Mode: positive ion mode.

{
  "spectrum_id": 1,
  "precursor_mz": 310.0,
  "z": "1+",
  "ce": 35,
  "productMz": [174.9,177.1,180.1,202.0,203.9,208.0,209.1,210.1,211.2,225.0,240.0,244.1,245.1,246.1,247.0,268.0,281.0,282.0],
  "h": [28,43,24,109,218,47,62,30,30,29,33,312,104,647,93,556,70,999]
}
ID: Likely inorganic or metal-containing ion. This scan alone may not settle the call. RT = 4.0 min

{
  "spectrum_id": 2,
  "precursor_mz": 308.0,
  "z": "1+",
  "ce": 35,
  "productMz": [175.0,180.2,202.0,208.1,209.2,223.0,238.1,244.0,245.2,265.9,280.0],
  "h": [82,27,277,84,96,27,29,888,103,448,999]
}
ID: Likely inorganic or metal-containing ion. This scan alone may not settle the call. RT = 4.0 min

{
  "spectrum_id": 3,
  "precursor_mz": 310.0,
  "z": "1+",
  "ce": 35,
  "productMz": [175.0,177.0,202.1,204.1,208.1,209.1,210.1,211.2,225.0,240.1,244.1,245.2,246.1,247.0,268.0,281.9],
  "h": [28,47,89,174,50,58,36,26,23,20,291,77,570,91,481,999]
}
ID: Likely inorganic or metal-containing ion. This scan alone may not settle the call. RT = 3.9 min

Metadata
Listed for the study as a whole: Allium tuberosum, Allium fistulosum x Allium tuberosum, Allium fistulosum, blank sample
Instrument: LTQ-FT (Thermo Fisher Scientific)
Sample metadata: cultivar: Nakamidori; tissue: leaf; organism: Allium fistulosum x Allium tuberosum
Data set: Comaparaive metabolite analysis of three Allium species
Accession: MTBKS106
